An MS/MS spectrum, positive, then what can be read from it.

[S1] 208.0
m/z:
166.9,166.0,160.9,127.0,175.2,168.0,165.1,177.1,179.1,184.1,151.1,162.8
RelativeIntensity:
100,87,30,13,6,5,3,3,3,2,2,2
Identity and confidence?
Likely inorganic or metal-containing ion. A better scan would help confirm this. Confidence 0.61. Retention time: 19.3 min.

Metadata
Organism: Thalassiosira pseudonana
Mass spectrometer: Thermo Scientific LTQ FT Ultra
Preparation in this study: Extracts reconstituted in 90:10 water:acetonitrile; reverse-phase Synergi Fusion-RP column; LTQ FT Ultra, ESI positive, m/z 100-1000.
Method: reverse phase LC, LTQ FT Ultra, ESI positive
Extract: 90:10 water:acetonitrile
Project: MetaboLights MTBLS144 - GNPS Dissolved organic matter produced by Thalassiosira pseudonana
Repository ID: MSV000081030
